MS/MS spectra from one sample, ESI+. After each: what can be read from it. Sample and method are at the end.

{"Id": "S1", "PrecursorCharge": "1+", "Precursor": 383.2584, "ions": [[81.0700, 27, "C6H9+"], [93.0700, 26, "C7H9+"], [95.0856, 31, "C7H11+"], [107.0856, 28, "C8H11+"], [119.0856, 26, "C9H11+"], [121.1013, 26], [133.1013, 23, "C10H13+"], [159.1169, 34, "C12H15+"], [199.1485, 27, "C15H19+"], [201.1640, 47, "C15H21+"], [225.1238, 35], [343.0788, 26], [365.2476, 45, "C25H33O2+ loss of H2O"], [383.2580, 100, "precursor"]]}
-> Ion formula probably C25H35O3+. tR 253 s.

{"Id": "S2", "PrecursorCharge": "1+", "Precursor": 518.2023, "ions": [[151.0728, 3], [165.0883, 3], [198.1127, 34, "C10H16NO3+"], [215.0709, 2], [217.0860, 5, "C13H13O3+"], [233.0812, 3], [235.0968, 4], [243.0653, 100, "C14H11O4+"], [244.0688, 8], [261.0759, 13, "C14H13O5+"], [277.1069, 2], [303.0499, 3], [303.0862, 7, "C16H15O6+"], [499.2670, 5]]}
-> [2M+NH4]+ of C13H14O5; best candidate, uncertain: Citrinin, CC1=C2C(=COC(C)C2C)C(=O)C(C(=O)O)=C1O. Another ion of the same compound would help confirm this. tR 255 s.

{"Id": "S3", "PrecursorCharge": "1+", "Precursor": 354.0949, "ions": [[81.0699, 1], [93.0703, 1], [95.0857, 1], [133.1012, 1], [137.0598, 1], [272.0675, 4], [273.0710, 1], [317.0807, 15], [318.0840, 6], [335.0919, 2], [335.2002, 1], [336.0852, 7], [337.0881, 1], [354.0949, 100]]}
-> Ion formula probably C17H17NNaO6+. A better scan would help confirm this. tR 258 s.

{"Id": "S4", "PrecursorCharge": "1+", "Precursor": 417.2639, "ions": [[81.0700, 74, "C6H9+"], [93.0700, 100, "C7H9+"], [95.0856, 76, "C7H11+"], [105.0700, 55, "C8H9+"], [107.0856, 70, "C8H11+"], [119.0856, 67, "C9H11+"], [121.1013, 49], [133.1013, 55, "C10H13+"], [134.0964, 44], [145.1012, 39, "C11H13+"], [159.1169, 87, "C12H15+"], [381.2427, 40, "C25H33O3+ loss of 2 H2O"], [399.2533, 39, "C25H35O4+ loss of H2O"], [417.2642, 43, "precursor"]]}
-> Likely formula C25H36O5 ([M+H]+, ion C25H37O5+). tR 264 s.

{"Id": "S5", "PrecursorCharge": "1+", "Precursor": 559.1234, "ions": [[175.0754, 68, "C11H11O2+"], [191.0703, 74, "C11H11O3+"], [195.0289, 25, "C9H7O5+"], [203.0703, 76, "C12H11O3+"], [219.0652, 100, "C12H11O4+"], [230.0574, 12, "C13H10O4+•"], [247.0602, 57, "C13H11O5+"], [286.0836, 8], [311.0551, 13, "C17H11O6+"], [313.0706, 48, "C17H13O6+"], [347.0912, 20, "C21H15O5+"], [365.1012, 11, "C21H17O6+"], [513.1183, 8, "C29H21O9+ loss of CH2O2"], [541.1136, 15, "C30H21O10+ loss of H2O"]]}
-> Likely formula C30H22O11 ([M+H]+, ion C30H23O11+). tR 261 s.

{"Id": "S6", "PrecursorCharge": "1+", "Precursor": 414.2277, "ions": [[58.0655, 100, "C3H8N+"], [102.0551, 22, "C4H8NO2+"], [141.0659, 46], [159.1170, 38, "C12H15+"], [160.0758, 98, "C10H10NO+"], [169.0609, 73], [188.0554, 30, "C7H10NO5+"], [210.1128, 22, "C11H16NO3+"], [217.0977, 32], [227.1796, 31, "C17H23+"], [238.1551, 33], [302.1502, 23], [312.1707, 49], [368.2222, 28, "C23H30NO3+ loss of CH2O2"]]}
-> Likely formula C24H31NO5 ([M+H]+, ion C24H32NO5+). A better scan would help confirm this. tR 249 s.

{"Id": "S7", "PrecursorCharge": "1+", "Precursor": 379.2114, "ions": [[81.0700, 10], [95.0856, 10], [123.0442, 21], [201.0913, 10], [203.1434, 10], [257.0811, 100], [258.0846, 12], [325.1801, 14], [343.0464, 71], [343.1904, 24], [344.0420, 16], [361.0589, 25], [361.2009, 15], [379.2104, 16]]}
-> The ion is C21H31O6+. A better scan would help confirm this. Much of the strong signal is not assigned to this ion. tR 259 s.

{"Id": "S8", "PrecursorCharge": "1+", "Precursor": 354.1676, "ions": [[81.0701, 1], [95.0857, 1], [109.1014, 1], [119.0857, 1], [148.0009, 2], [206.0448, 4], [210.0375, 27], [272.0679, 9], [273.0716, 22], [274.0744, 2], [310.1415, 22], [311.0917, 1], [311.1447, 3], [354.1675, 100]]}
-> Likely formula C19H25NO4 ([M+Na]+, ion C19H25NNaO4+). tR 253 s.

{"Id": "S9", "PrecursorCharge": "1+", "Precursor": 378.0644, "ions": [[177.0892, 3], [314.0483, 6, "C16H12NO4S+ loss of CH2O2 + H2O"], [342.0431, 100, "C17H12NO5S+ loss of 2 H2O"], [343.0463, 12], [359.1472, 13], [360.0537, 36, "C17H14NO6S+ loss of H2O"], [360.1479, 4], [361.0571, 4], [378.0635, 11, "precursor"]]}
-> Ion formula probably C17H16NO7S+. tR 250 s.

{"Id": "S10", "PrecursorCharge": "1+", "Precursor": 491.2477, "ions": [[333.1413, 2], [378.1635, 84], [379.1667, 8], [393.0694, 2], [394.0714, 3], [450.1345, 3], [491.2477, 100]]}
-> Ion formula probably C26H36NO8+. The selected precursor is its M+1 isotope peak. tR 260 s.

{"Id": "S11", "PrecursorCharge": "1+", "Precursor": 349.1397, "ions": [[81.0700, 3], [218.0812, 18, "C12H12NO3+"], [237.1098, 3], [269.0811, 4, "C16H13O4+ loss of CH8N2O2"], [272.0919, 100, "C15H14NO4+ loss of C2H7NO2"], [273.0960, 9], [285.0760, 5, "C16H13O5+ loss of CH8N2O"], [296.0918, 7, "C17H14NO4+ loss of 2 H2O + NH3"], [303.0648, 6], [313.0708, 5], [314.1026, 22, "C17H16NO5+ loss of H2O + NH3"], [331.0843, 5], [331.1891, 3], [332.1146, 6]]}
-> Ion formula probably C17H21N2O6+. tR 259 s.

{"Id": "S12", "PrecursorCharge": "1+", "Precursor": 321.1697, "ions": [[95.0856, 14, "C7H11+"], [215.1433, 18, "C15H19O+"], [217.1225, 20, "C14H17O2+"], [229.1588, 17, "C16H21O+ loss of C2H4O4"], [231.0653, 100], [247.1694, 19, "C16H23O2+ loss of C2H2O3"], [257.1537, 29, "C17H21O2+ loss of CH2O2 + H2O"], [275.1643, 41, "C17H23O3+ loss of CH2O2"], [277.0709, 41], [277.1433, 30, "C16H21O4+ loss of C2H4O"], [285.1487, 16, "C18H21O3+ loss of 2 H2O"], [303.0503, 39], [303.1591, 56, "C18H23O4+ loss of H2O"], [321.1691, 33, "precursor"]]}
-> Likely formula C18H24O5 ([M+H]+, ion C18H25O5+). tR 263 s.

{"Id": "S13", "PrecursorCharge": "1+", "Precursor": 351.1783, "ions": [[81.0701, 4, "C6H9+"], [93.0700, 3, "C7H9+"], [95.0856, 5, "C7H11+"], [111.0805, 3], [219.0846, 4, "C7H16NaO6+"], [273.0977, 3], [273.1460, 5, "C15H22NaO3+ loss of C2H6O3"], [316.0728, 7], [333.0826, 3], [333.1675, 83, "C17H26NaO5+ loss of H2O"], [333.2035, 6], [334.0835, 4], [334.1707, 9], [351.1769, 100, "precursor"]]}
-> Likely formula C17H28O6 ([M+Na]+, ion C17H28NaO6+). tR 260 s.

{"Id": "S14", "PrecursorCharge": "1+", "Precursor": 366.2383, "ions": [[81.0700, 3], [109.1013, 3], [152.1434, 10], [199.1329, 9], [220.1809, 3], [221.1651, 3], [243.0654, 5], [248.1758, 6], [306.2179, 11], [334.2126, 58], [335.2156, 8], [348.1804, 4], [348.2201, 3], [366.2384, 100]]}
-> Neutral losses: CH4O to 334.2126, C2H4O2 to 306.2179. By mass alone: 152.1434 C10H18N+, 109.1013 C8H13+, 81.0700 C6H9+. No formula scored well. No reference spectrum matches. tR 257 s.

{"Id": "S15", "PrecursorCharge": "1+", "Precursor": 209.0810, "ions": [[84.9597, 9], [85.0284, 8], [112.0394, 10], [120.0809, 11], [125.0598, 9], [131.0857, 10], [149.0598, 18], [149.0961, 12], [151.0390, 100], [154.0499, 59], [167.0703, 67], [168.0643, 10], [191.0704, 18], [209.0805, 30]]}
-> Neutral losses: H2O to 191.0704, C2H2O to 167.0703, C2H4O2 to 149.0598. By mass alone: 154.0499 C7H8NO3+, 149.0961 C10H13O+, 131.0857 C10H11+, 125.0598 C7H9O2+, 85.0284 C4H5O2+. No formula scored well. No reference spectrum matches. tR 256 s.

{"Id": "S16", "PrecursorCharge": "1+", "Precursor": 376.0488, "ions": [[177.0885, 2], [199.1333, 2], [252.0113, 4], [256.0428, 8, "C14H10NO2S+"], [272.0927, 3, "C15H14NO4+"], [284.0377, 11, "C15H10NO3S+ loss of C2H4O4"], [297.0091, 2], [312.0327, 27, "C16H10NO4S+ loss of CH2O2 + H2O"], [313.0356, 3], [330.0432, 4, "C16H12NO5S+ loss of CH2O2"], [358.0381, 81, "C17H12NO6S+ loss of H2O"], [359.0410, 10], [359.1461, 4], [376.0485, 100, "precursor"]]}
-> Likely formula C17H13NO7S ([M+H]+, ion C17H14NO7S+). tR 259 s.

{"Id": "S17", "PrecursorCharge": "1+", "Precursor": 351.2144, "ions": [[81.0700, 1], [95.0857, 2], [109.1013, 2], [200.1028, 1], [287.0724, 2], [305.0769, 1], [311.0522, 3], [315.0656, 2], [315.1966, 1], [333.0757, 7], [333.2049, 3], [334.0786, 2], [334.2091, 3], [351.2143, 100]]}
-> The ion is C18H32NaO5+. A better scan would help confirm this. tR 255 s.

{"Id": "S18", "PrecursorCharge": "1+", "Precursor": 529.2786, "ions": [[139.0756, 1, "C8H11O2+"], [163.0732, 1, "C8H12NaO2+"], [185.1172, 2, "C10H17O3+"], [257.0810, 2, "C15H13O4+"], [273.0758, 3, "C15H13O5+"], [285.0757, 4, "C16H13O5+"], [385.1994, 1, "C21H30NaO5+"], [403.2091, 16, "C21H32NaO6+"], [404.2127, 2], [459.1979, 1, "C23H32NaO8+ loss of C5H10"], [471.2349, 1, "C25H36NaO7+ loss of C3H6O"], [497.2504, 1, "C27H38NaO7+ loss of CH4O"], [511.2671, 2, "C28H40NaO7+ loss of H2O"], [529.2777, 100, "precursor"]]}
-> Ion formula probably C28H42NaO8+. tR 251 s.

{"Id": "S19", "PrecursorCharge": "1+", "Precursor": 365.0662, "ions": [[248.0539, 4], [276.0493, 9], [290.0575, 5], [303.0647, 5, "C19H11O4+ loss of CH2O3"], [304.1543, 4], [318.0620, 11], [319.0605, 27, "C19H11O5+ loss of CH2O2"], [329.2113, 3], [346.0580, 14], [347.0554, 49, "C20H11O6+ loss of H2O"], [347.2205, 4], [348.0588, 6], [348.1810, 7], [365.0659, 100, "precursor"]]}
-> Likely formula C20H12O7 ([M+H]+, ion C20H13O7+). tR 260 s.

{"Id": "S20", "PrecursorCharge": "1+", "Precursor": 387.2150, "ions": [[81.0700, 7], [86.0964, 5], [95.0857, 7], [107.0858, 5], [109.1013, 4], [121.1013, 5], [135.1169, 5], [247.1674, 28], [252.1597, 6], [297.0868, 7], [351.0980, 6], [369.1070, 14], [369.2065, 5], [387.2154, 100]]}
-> By mass alone: 135.1169 C10H15+, 109.1013 C8H13+, 107.0858 C8H11+, 95.0857 C7H11+, 86.0964 C5H12N+, 81.0700 C6H9+. Commonly read as 86.0964 (leucine or isoleucine immonium), though other structures fit. No formula scored well. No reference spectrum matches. tR 257 s.

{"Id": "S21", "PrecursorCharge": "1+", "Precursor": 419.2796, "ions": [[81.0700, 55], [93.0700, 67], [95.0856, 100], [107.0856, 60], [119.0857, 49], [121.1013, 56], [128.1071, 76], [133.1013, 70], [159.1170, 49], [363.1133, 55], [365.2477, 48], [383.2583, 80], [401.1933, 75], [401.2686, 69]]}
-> Neutral losses: H2O to 401.2686, 2 H2O to 383.2583, 3 H2O to 365.2477. By mass alone: 159.1170 C12H15+, 133.1013 C10H13+, 128.1071 C7H14NO+, 119.0857 C9H11+, 107.0856 C8H11+, 95.0856 C7H11+, 93.0700 C7H9+, 81.0700 C6H9+. No formula scored well. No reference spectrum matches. tR 252 s.

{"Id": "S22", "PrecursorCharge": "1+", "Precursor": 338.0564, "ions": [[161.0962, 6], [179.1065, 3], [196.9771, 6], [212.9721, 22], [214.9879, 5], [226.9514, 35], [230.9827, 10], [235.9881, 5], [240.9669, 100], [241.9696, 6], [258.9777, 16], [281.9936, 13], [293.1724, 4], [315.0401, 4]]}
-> Reads as inorganic or metal-containing ion. tR 260 s.

{"Id": "S23", "PrecursorCharge": "1+", "Precursor": 470.2154, "ions": [[114.0913, 1], [120.0808, 3, "C8H10N+"], [189.9992, 3, "C5H4NO7+"], [309.0724, 1], [337.0675, 6], [365.0618, 2], [368.1467, 2], [426.1887, 55, "C22H29NNaO6+ loss of C2H4O"], [427.1919, 8], [470.2148, 100, "precursor"]]}
-> Likely formula C24H33NO7 ([M+Na]+, ion C24H33NNaO7+). tR 257 s.

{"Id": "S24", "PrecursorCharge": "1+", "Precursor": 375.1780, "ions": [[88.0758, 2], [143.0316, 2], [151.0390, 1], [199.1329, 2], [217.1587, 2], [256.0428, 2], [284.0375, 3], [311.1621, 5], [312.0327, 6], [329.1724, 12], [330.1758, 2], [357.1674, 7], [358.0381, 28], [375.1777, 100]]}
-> Ion formula probably C19H28NaO6+. tR 261 s.

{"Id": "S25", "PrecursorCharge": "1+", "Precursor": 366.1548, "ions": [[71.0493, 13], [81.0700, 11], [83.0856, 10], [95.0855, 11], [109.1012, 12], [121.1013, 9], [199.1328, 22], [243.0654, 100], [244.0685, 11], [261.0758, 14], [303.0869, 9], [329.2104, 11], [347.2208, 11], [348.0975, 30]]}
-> Ion formula probably C18H24NO7+. tR 254 s.

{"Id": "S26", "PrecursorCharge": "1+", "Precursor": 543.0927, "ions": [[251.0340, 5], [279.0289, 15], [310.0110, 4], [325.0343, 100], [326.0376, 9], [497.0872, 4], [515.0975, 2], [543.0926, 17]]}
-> Ranked ion formulas (unconfirmed): C21H23N2O13S+ (92% of fragment height); C23H25Cl2N2O9+ (96% of fragment height). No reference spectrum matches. tR 250 s.

{"Id": "S27", "PrecursorCharge": "1+", "Precursor": 396.2719, "ions": [[81.0700, 1, "C6H9+"], [95.0856, 1, "C7H11+"], [109.1013, 1, "C8H13+"], [159.1171, 1, "C12H15+"], [197.1328, 1, "C15H17+"], [229.1587, 1], [238.1418, 2, "C11H21NNaO3+"], [247.1696, 1], [272.0680, 1], [296.1835, 1, "C14H27NNaO4+"], [337.1606, 1], [377.2310, 2], [378.2375, 2], [396.2740, 100, "precursor"]]}
-> Likely formula C20H39NO5 ([M+Na]+, ion C20H39NNaO5+). Another ion of the same compound would help confirm this. tR 248 s.

{"Id": "S28", "PrecursorCharge": "1+", "Precursor": 507.0920, "ions": [[191.0704, 16, "C11H11O3+"], [217.0496, 3], [273.0394, 4, "C14H9O6+"], [379.0813, 10, "C21H15O7+"], [389.0641, 2], [403.0807, 3], [463.1025, 100, "C25H19O9+ loss of CO2"], [464.1057, 16], [489.0813, 5, "C26H17O10+ loss of H2O"], [507.0906, 27, "precursor"]]}
-> Ion formula probably C26H19O11+. tR 252 s.

{"Id": "S29", "PrecursorCharge": "1+", "Precursor": 465.3207, "ions": [[85.0649, 51, "C5H9O+"], [89.0598, 34], [113.0598, 47, "C6H9O2+"], [121.0649, 46, "C8H9O+"], [176.1308, 28], [253.1953, 72, "C19H25+"], [271.2060, 60, "C19H27O+"], [289.2166, 100, "C19H29O2+"], [410.2769, 33], [428.2870, 53], [429.2973, 32], [446.2987, 54], [447.3095, 72, "C27H43O5+ loss of H2O"], [465.3166, 33, "precursor"]]}
-> Likely formula C27H44O6 ([M+H]+, ion C27H45O6+). tR 260 s.

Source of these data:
Organism: Alternaria
Acquired on: Q Exactive
Preparation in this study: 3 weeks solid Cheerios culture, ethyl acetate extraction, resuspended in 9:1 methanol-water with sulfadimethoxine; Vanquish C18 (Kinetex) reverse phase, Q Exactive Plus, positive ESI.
Material: fungal culture extract
Method: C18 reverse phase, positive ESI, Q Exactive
Extract: ethyl acetate
Time: 3 weeks
Data set: Chemical and Genetic Fungal Diversity
